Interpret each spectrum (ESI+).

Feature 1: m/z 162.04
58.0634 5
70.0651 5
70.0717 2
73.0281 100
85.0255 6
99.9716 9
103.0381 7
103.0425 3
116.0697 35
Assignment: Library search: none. No confident formula. Low-mass fragments fit 73.0281 C3H5O2+. Elutes at 179 s.

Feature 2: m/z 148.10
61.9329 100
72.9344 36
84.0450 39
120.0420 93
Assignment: Reads as inorganic or metal-containing ion. This scan alone may not settle the call. Elutes at 177 s.

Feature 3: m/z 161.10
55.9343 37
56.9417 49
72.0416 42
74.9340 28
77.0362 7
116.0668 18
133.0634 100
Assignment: Reads as inorganic or metal-containing ion. This scan alone may not settle the call. Elutes at 177 s.

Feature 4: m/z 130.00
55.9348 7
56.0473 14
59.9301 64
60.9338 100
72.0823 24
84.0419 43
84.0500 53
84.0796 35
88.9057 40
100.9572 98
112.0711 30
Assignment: Reads as inorganic or metal-containing ion. Elutes at 178 s.

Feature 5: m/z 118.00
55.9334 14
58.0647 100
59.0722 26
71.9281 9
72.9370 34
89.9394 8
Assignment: Reads as inorganic or metal-containing ion. This scan alone may not settle the call. Elutes at 178 s.

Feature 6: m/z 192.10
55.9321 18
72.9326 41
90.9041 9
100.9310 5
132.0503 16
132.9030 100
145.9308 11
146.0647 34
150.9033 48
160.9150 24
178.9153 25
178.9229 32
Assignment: Reads as inorganic or metal-containing ion. Elutes at 177 s.

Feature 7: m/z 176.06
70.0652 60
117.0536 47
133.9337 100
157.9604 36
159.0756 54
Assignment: Reads as inorganic or metal-containing ion. This scan alone may not settle the call. Elutes at 179 s.

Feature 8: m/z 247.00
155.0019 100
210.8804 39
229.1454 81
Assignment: Reads as inorganic or metal-containing ion. This scan alone may not settle the call. Elutes at 178 s.

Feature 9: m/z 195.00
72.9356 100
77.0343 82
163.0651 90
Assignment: Reads as inorganic or metal-containing ion. This scan alone may not settle the call. Elutes at 178 s.

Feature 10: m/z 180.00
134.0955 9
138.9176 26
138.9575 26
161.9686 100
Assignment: Reads as inorganic or metal-containing ion. Elutes at 178 s.

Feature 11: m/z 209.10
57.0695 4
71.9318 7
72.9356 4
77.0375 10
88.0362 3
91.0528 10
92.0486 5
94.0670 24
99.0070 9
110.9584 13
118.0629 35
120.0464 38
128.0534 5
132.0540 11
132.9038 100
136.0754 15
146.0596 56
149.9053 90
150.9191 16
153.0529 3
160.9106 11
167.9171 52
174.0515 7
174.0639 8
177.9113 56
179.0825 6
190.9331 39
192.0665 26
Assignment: Reads as inorganic or metal-containing ion. This scan alone may not settle the call. Elutes at 178 s.

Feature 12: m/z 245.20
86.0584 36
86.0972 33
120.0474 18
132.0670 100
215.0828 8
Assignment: Reads as inorganic or metal-containing ion. This scan alone may not settle the call. Elutes at 178 s.

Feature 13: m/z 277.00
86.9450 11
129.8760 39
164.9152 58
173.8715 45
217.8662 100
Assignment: Reads as inorganic or metal-containing ion. This scan alone may not settle the call. Elutes at 178 s.

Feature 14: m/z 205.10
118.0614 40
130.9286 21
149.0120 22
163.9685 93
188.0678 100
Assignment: Reads as inorganic or metal-containing ion. This scan alone may not settle the call. The spectrum may be mixed. Elutes at 178 s.

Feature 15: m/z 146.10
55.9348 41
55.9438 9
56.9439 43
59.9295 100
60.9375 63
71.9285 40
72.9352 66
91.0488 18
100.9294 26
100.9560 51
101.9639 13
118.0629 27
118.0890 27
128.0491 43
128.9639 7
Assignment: Reads as inorganic or metal-containing ion. This scan alone may not settle the call. Elutes at 177 s.

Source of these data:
Sample origin: Mus musculus
Instrument: ABI Sciex 5600 TripleTOF
Sample metadata: treatment: none (chow diet); genotype: Ahr knockout (Ahr-/-); material: serum; chromatography: Reversed phase; ACQUITY UPLC BEH C18 (100 x 2.1mm,1.7um)
Project: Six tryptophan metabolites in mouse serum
